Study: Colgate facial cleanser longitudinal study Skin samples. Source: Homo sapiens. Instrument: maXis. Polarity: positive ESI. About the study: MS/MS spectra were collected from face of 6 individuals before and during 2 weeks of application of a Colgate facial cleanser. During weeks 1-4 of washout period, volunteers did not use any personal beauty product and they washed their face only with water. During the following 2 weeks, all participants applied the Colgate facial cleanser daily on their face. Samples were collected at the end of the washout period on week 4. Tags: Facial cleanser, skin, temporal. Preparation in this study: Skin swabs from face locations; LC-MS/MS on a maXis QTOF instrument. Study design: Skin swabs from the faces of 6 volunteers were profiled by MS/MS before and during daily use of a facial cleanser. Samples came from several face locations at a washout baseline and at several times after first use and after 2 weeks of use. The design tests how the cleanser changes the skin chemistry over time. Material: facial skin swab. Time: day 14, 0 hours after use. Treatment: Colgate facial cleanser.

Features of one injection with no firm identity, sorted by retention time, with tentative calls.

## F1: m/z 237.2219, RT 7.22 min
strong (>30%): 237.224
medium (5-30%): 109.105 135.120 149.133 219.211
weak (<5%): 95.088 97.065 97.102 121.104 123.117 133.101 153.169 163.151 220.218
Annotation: Tentative formulas, best first: C16H29O+ (51% of fragment height). Under C16H29O+: fragment formulas: 219.211 C16H27+, 149.133 C11H17+, 123.117 C9H15+, 97.102 C7H13+, 97.065 C6H9O+. Losses from the precursor: H2O to 219.211.

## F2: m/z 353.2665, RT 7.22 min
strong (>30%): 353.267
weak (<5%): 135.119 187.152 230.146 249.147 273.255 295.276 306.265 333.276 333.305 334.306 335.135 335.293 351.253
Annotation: Composition C19H38NaO4+; not identified further. Another ion of the same compound would help confirm this.

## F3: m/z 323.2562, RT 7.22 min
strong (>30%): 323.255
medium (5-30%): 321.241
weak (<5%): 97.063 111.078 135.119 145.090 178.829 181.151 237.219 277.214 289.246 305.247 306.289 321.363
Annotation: Ion formula probably C20H35O3+.

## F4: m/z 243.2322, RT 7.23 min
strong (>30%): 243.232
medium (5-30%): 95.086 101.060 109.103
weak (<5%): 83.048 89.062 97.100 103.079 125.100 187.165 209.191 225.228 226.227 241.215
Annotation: Ion formula probably C15H31O2+. May be an in-source fragment.

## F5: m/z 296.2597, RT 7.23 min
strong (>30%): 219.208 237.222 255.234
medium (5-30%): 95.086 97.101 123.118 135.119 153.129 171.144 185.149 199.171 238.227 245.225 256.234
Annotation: Ion formula probably C18H34NO2+. A better scan would help confirm this.

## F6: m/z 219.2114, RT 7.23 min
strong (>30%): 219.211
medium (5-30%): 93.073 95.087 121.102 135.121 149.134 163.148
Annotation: Ion formula probably C16H27+.

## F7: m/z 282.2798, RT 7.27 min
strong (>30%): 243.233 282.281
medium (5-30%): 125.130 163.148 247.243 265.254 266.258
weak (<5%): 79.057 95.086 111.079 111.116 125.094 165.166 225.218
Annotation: Composition C18H36NO+; not identified further. A better scan would help confirm this.

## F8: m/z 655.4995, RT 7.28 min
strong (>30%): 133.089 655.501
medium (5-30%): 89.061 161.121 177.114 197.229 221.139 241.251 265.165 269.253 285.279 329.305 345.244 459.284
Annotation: Composition C34H71O11+; not identified further. A better scan would help confirm this.

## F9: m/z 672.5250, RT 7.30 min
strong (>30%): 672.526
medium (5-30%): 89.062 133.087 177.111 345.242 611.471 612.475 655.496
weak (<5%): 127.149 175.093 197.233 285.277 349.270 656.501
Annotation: Ion formula probably C34H74NO11+. A better scan would help confirm this.
Chance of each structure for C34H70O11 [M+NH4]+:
CCCCCCCCCCCCCCOCCOCCOCCOCCOCCOCCOCCOCCOCCOCCO: 13%
other: 87%
Assigned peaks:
127.149: C9H19+
133.087: C6H13O3+
177.111: C8H17O4+
285.277: C18H37O2+
345.242: C22H33O3+
611.471: C32H67O10+ loss of C2H7NO
655.496: C34H71O11+ loss of NH3
672.526: C34H74NO11+ (precursor)

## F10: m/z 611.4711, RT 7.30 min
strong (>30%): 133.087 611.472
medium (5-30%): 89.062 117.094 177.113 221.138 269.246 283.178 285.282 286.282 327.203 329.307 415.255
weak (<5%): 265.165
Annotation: [M+H]+ of C32H66O10; a weak lead is CCCCCCCCCCCCCCOCCOCCOCCOCCOCCOCCOCCOCCOCCO or something close to it. Likely class: Organooxygen compounds.
Chance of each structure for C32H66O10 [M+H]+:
CCCCCCCCCCCCCCOCCOCCOCCOCCOCCOCCOCCOCCOCCO: 70%
other: 30%
Assigned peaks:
133.087: C6H13O3+
177.113: C8H17O4+
221.138: C10H21O5+
265.165: C12H25O6+
269.246: C17H33O2+
327.203: C14H31O8+
329.307: C20H41O3+
415.255: C18H39O10+
611.472: C32H67O10+ (precursor)

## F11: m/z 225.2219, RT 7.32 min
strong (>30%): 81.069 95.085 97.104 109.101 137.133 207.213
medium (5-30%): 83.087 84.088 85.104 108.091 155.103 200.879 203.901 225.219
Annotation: Likely formula C15H30O2 ([M+H-H2O]+, ion C15H29O+). A better scan would help confirm this.
Chance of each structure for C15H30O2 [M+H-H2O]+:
Pentadecanoic acid, CCCCCCCCCCCCCCC(=O)O: 14%
other: 86%
Assigned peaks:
81.069: C6H9+
95.085: C7H11+
109.101: C8H13+
137.133: C10H17+ loss of C5H12O
225.219: C15H29O+ (precursor)

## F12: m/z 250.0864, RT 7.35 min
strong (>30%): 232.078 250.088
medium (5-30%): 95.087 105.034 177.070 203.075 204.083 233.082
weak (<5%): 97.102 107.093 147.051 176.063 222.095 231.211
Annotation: Ion formula probably C16H12NO2+. A better scan would help confirm this.

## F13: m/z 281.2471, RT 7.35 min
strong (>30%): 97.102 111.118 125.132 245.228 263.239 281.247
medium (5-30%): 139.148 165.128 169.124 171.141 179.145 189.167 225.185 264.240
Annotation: Composition C18H33O2+; not identified further. A better scan would help confirm this.

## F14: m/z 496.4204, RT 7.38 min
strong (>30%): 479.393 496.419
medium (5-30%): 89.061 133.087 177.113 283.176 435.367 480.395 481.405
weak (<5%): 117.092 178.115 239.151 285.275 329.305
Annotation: [M+NH4]+ of C26H54O7; a weak lead is 3,6,9,12,15,18-Hexaoxadotriacontan-1-ol, CCCCCCCCCCCCCCOCCOCCOCCOCCOCCOCCO or something close to it. Likely class: Organooxygen compounds.
Chance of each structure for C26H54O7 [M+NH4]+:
3,6,9,12,15,18-Hexaoxadotriacontan-1-ol, CCCCCCCCCCCCCCOCCOCCOCCOCCOCCOCCO: 67%
other: 33%
Assigned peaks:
283.176: C12H27O7+
435.367: C24H51O6+ loss of C2H7NO
479.393: C26H55O7+ loss of NH3
496.419: C26H58NO7+ (precursor)

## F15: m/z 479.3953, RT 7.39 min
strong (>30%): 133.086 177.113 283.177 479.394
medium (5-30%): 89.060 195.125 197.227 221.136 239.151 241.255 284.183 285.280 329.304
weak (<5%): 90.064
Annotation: Likely formula C26H54O7 ([M+H]+, ion C26H55O7+). Likely class: Organooxygen compounds.
Chance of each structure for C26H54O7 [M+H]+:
3,6,9,12,15,18-Hexaoxadotriacontan-1-ol, CCCCCCCCCCCCCCOCCOCCOCCOCCOCCOCCO: 47%
other: 53%
Assigned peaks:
197.227: C14H29+
285.280: C18H37O2+
329.304: C20H41O3+
479.394: C26H55O7+ (precursor)

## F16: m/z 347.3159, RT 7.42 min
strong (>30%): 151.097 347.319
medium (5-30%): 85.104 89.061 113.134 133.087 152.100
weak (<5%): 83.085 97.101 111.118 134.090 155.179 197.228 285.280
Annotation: [M+H]+ of C20H42O4; a weak lead is 2-[2-(2-tetradecoxyethoxy)ethoxy]ethanol, CCCCCCCCCCCCCCOCCOCCOCCO or something close to it. Likely class: Organooxygen compounds.
Chance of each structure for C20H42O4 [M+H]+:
2-[2-(2-tetradecoxyethoxy)ethoxy]ethanol, CCCCCCCCCCCCCCOCCOCCOCCO: 41%
other: 59%
Assigned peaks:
151.097: C6H15O4+
285.280: C18H37O2+ loss of C2H6O2
347.319: C20H43O4+ (precursor)

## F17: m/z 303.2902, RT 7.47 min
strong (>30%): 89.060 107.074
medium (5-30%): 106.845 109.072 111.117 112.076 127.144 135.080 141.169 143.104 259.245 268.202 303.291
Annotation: Composition C18H39O3+; not identified further. A better scan would help confirm this.

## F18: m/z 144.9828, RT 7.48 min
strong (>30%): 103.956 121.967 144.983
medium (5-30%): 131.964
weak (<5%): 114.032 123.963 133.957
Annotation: Ion formula probably C5H2N2NaS+. A better scan would help confirm this. Much of the strong signal is not assigned to this ion.

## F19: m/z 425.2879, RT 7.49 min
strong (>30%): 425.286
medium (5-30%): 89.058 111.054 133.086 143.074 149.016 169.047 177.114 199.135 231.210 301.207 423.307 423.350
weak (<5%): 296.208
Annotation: Ion formula probably C22H42NaO6+. Another ion of the same compound would help confirm this.

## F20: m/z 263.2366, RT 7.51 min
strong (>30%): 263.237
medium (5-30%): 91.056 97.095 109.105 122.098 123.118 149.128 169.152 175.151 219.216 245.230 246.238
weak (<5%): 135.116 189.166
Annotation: Composition C18H31O+; not identified further.

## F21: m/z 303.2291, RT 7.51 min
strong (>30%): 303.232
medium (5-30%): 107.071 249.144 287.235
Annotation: Ion formula probably C20H31O2+. A better scan would help confirm this.

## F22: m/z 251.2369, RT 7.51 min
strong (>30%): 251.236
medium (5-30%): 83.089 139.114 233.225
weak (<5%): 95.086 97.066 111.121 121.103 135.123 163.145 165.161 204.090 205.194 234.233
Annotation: Composition C17H31O+; not identified further.

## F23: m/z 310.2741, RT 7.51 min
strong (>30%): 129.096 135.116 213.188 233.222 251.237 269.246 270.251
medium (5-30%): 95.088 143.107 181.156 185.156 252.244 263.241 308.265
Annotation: Composition C19H36NO2+; not identified further. Much of the strong signal is not assigned to this ion.

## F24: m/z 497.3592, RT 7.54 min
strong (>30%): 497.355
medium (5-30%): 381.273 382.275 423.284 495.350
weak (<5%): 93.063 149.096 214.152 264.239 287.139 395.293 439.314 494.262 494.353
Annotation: Not annotated.

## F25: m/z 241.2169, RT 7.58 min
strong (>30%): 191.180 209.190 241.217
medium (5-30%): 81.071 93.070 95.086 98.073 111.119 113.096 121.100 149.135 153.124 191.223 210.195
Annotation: A weak lead: FA 14:1 methyl ester, C15H28O2, [M+H]+.
Assigned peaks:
81.071: C6H9+
93.070: C7H9+
95.086: C7H11+
113.096: C7H13O+
191.180: C14H23+ loss of CH6O2
209.190: C14H25O+ loss of CH4O
241.217: C15H29O2+ (precursor)

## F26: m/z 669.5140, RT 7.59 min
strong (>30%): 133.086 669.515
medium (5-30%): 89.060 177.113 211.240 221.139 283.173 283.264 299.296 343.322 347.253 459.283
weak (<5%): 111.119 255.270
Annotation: [M+H]+ of C35H72O11; a weak lead is CCCCCCCCCCCCCCCOCCOCCOCCOCCOCCOCCOCCOCCOCCOCCO or something close to it. Likely class: Organooxygen compounds.
Chance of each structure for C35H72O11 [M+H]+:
CCCCCCCCCCCCCCCOCCOCCOCCOCCOCCOCCOCCOCCOCCOCCO: 37%
other: 63%
Assigned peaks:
89.060: C4H9O2+
133.086: C6H13O3+
177.113: C8H17O4+
211.240: C15H31+
221.139: C10H21O5+
283.173: C12H27O7+
283.264: C18H35O2+
299.296: C19H39O2+
343.322: C21H43O3+

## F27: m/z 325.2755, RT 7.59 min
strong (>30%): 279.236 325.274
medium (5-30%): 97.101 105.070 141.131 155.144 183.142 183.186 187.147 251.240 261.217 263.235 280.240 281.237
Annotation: Ion formula probably C20H37O3+. A better scan would help confirm this. Much of the strong signal is not assigned to this ion.

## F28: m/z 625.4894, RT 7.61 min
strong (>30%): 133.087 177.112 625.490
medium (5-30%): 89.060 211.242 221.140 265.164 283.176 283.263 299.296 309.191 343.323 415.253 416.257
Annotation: [M+H]+ of C33H68O10; a weak lead is CCCCCCCCCCCCCCCOCCOCCOCCOCCOCCOCCOCCOCCOCCO or something close to it. Likely class: Organooxygen compounds.
Chance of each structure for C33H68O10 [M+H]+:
CCCCCCCCCCCCCCCOCCOCCOCCOCCOCCOCCOCCOCCOCCO: 34%
other: 66%
Assigned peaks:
89.060: C4H9O2+
133.087: C6H13O3+
177.112: C8H17O4+
211.242: C15H31+
265.164: C12H25O6+
283.176: C12H27O7+
283.263: C18H35O2+
299.296: C19H39O2+
309.191: C14H29O7+
415.253: C18H39O10+
625.490: C33H69O10+ (precursor)

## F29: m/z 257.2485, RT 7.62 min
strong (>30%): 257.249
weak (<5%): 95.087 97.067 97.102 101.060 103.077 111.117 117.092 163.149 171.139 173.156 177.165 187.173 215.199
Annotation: Composition C16H33O2+; not identified further. May be an in-source fragment.
